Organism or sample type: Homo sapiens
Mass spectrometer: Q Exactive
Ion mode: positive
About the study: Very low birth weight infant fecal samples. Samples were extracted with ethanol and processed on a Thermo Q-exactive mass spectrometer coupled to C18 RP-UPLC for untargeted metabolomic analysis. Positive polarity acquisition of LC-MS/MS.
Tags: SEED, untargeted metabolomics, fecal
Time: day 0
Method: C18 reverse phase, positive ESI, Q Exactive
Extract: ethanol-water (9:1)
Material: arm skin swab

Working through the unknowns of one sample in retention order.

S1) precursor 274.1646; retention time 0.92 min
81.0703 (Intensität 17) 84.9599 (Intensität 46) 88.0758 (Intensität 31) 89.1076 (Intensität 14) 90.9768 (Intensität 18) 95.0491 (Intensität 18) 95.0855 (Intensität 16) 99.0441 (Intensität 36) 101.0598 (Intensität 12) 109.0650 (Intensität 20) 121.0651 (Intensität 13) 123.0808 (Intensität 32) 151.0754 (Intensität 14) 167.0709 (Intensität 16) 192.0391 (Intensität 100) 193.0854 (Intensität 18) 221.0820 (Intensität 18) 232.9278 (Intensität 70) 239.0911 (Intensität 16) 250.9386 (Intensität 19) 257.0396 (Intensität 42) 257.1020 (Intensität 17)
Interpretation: Ion formula probably C13H24NO5+. This ion alone may not settle the call. Much of the strong signal is not assigned to this ion.

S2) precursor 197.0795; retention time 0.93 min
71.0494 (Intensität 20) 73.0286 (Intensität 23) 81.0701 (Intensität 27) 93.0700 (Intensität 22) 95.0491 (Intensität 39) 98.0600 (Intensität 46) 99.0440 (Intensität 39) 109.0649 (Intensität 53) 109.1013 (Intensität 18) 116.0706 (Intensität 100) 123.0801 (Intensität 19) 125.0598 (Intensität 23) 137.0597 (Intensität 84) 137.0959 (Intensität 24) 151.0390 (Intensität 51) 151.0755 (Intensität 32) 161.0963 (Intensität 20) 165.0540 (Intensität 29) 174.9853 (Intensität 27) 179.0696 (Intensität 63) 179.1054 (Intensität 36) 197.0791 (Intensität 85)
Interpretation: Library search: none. No confident formula. Losses from the precursor: H2O to 179.0696, CH4O to 165.0540. Low-mass fragments fit 125.0598 C7H9O2+, 116.0706 C5H10NO2+, 109.0649 C7H9O+, 81.0701 C6H9+, 73.0286 C3H5O2+.

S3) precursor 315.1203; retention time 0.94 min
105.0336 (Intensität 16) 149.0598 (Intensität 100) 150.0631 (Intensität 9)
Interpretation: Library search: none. No confident formula.

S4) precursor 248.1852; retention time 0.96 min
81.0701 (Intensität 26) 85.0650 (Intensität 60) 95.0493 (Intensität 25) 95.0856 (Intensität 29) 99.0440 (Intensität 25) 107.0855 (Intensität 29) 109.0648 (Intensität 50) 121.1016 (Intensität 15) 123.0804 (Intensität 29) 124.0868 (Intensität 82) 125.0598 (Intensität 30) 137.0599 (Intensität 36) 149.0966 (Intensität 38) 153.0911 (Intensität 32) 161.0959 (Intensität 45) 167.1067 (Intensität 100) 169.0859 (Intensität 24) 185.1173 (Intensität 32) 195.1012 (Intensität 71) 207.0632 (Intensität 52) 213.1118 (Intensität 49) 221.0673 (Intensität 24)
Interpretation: Fragment formulas: 167.1067 C10H15O2+, 149.0966 C10H13O+, 109.0648 C7H9O+, 85.0650 C5H9O+. C12H26NO4+; most likely C12H22O4 as [M+NH4]+. No structure assigned. Confidence 0.85.

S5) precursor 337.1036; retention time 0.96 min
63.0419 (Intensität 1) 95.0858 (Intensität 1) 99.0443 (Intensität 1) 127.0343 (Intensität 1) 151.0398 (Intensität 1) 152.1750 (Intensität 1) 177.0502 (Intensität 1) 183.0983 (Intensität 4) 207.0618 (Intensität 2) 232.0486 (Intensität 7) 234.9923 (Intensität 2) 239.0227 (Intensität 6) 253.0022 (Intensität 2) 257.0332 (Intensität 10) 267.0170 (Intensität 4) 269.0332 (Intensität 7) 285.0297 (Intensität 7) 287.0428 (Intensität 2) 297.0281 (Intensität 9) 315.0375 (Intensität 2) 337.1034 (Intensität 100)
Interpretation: Ion formula probably C18H18NaO5+. A better scan would help confirm this.

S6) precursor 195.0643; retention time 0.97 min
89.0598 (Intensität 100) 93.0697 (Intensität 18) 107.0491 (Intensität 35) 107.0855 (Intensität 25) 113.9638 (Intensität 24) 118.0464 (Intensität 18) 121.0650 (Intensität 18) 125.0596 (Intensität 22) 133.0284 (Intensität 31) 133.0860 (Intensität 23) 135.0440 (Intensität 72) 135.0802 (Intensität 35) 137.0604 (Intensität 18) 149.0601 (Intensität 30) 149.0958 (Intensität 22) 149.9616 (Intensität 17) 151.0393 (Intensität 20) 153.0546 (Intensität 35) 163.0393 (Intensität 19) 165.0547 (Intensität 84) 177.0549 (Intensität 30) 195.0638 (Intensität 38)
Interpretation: Main product ions: 165.0547 C9H9O3+, 153.0546 C8H9O3+, 135.0440 C8H7O2+, 107.0491 C7H7O+. Composition C10H11O4+; not identified further. Confidence 0.98.

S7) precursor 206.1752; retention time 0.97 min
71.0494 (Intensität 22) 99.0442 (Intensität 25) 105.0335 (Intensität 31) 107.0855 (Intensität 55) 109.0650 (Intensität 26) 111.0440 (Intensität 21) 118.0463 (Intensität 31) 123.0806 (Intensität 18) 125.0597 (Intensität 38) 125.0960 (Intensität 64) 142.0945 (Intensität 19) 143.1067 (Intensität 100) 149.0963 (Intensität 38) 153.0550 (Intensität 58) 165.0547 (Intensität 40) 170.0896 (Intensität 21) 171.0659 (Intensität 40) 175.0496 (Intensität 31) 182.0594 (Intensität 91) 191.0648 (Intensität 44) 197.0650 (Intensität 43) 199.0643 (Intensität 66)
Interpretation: Assigned ions: 143.1067 C8H15O2+, 109.0650 C7H9O+, 107.0855 C8H11+. C10H24NO3+; most likely C10H20O3 as [M+NH4]+. No structure assigned. Much of the strong signal is not assigned to this ion.

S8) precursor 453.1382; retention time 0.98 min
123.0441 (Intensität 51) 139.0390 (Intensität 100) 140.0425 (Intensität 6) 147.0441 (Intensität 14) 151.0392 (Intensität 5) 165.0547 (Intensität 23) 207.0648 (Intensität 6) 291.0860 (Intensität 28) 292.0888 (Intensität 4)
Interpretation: Tentatively Catechin 7-O-glucopyranoside, OCC1OC(Oc2cc(O)c3c(c2)OC(c2ccc(O)c(O)c2)C(O)C3)C(O)C(O)C1O or a related isomer (C21H24O11, [M+H]+). Confidence 0.50.
Possible structures for C21H24O11 [M+H]+ (probability): Catechin 7-O-glucopyranoside, OCC1OC(Oc2cc(O)c3c(c2)OC(c2ccc(O)c(O)c2)C(O)C3)C(O)C(O)C1O, p=0.50; Catechin-5-O-glucoside, OCC1OC(Oc2cc(O)cc3c2CC(O)C(c2ccc(O)c(O)c2)O3)C(O)C(O)C1O, p=0.17; Catechin 4'-O-glucopyranoside, OCC1OC(Oc2ccc(C3Oc4cc(O)cc(O)c4CC3O)cc2O)C(O)C(O)C1O, p=0.07; Catechin 3'-glucoside, OCC1OC(Oc2cc(C3Oc4cc(O)cc(O)c4CC3O)ccc2O)C(O)C(O)C1O, p=0.05; none of these, p=0.21

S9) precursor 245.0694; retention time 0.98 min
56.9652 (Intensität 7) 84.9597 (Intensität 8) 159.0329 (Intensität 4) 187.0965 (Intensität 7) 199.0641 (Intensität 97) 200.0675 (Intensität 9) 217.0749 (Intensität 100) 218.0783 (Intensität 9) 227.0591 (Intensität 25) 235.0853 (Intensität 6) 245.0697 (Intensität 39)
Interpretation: Reads as metal adduct ion. Confidence 0.85.

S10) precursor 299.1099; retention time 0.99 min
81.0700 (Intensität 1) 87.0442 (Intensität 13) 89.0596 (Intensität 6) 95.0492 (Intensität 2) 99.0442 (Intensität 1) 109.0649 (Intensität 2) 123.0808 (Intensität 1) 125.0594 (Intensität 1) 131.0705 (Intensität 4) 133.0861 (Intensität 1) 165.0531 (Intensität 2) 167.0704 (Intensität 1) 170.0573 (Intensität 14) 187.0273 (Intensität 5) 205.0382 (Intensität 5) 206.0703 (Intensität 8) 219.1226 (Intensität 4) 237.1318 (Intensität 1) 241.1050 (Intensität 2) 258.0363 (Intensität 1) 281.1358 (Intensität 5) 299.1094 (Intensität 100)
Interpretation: Ion formula probably C12H20NaO7+. This spectrum alone may not be enough to confirm it. Confidence 0.60.
Possible structures for C12H20O7 [M+Na]+ (probability): Triethyl citrate, CCOC(=O)CC(O)(CC(=O)OCC)C(=O)OCC, p=0.44; none of these, p=0.56

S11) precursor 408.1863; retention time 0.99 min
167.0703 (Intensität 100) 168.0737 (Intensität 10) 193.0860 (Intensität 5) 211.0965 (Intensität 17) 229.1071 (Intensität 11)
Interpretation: Fragment formulas: 229.1071 C11H17O5+, 211.0965 C11H15O4+, 167.0703 C9H11O3+. Tentatively COc1cc(CC(O)CO)cc(OC)c1OC1OC(CO)C(O)C(O)C1O or a related isomer (C17H26O10, [M+NH4]+). Confidence 0.53.
Possible structures for C17H26O10 [M+NH4]+ (probability): COc1cc(CC(O)CO)cc(OC)c1OC1OC(CO)C(O)C(O)C1O, p=0.53; Todatriol glucoside, COc1cc(CC(O)COC2OC(CO)C(O)C(O)C2O)cc(O)c1OC, p=0.10; COc1cc(CC(O)COC2OC(CO)C(O)C(O)C2O)cc(OC)c1O, p=0.06; none of these, p=0.31

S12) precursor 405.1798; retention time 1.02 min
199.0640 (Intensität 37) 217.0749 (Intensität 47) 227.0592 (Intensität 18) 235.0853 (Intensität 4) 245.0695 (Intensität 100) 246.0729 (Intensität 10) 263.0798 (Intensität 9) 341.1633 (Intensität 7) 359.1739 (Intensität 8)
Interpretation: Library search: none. Tentative formulas, best first: C16H29N4O6S+ (score 0.24, explains 98%).

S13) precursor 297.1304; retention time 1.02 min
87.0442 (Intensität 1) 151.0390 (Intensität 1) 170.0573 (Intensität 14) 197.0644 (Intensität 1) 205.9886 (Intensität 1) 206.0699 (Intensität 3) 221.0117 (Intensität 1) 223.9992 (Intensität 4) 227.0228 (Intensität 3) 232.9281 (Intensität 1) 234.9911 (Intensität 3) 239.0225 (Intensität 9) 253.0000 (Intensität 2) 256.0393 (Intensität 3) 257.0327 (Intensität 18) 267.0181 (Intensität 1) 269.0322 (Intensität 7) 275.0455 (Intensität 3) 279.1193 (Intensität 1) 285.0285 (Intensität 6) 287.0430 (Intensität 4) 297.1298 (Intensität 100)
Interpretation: Ion formula probably C13H22NaO6+. This spectrum alone may not be enough to confirm it.

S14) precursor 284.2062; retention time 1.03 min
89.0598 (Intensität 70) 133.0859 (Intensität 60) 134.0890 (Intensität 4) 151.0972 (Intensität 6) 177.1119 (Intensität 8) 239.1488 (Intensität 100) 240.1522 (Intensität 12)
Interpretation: Fragment formulas: 239.1488 C10H23O6+, 133.0859 C6H13O3+, 89.0598 C4H9O2+. [M+NH4]+ of C12H26O6; best candidate, uncertain: 3,6,9,12,15-Pentaoxaheptadecan-1-ol, CCOCCOCCOCCOCCOCCO. Confidence 0.55.
Possible structures for C12H26O6 [M+NH4]+ (probability): 3,6,9,12,15-Pentaoxaheptadecan-1-ol, CCOCCOCCOCCOCCOCCO, p=0.55; none of these, p=0.45

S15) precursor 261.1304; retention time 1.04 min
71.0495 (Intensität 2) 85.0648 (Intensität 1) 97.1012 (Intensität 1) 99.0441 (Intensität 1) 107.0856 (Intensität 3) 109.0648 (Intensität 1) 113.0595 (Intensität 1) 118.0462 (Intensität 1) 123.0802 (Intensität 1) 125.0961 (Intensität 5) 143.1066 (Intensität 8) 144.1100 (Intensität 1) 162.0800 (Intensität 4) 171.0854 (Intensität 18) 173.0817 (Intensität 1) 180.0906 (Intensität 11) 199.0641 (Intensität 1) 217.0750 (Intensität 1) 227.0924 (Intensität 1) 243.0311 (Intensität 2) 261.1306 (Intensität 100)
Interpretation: Composition C10H22NaO6+; not identified further. This ion alone may not settle the call.
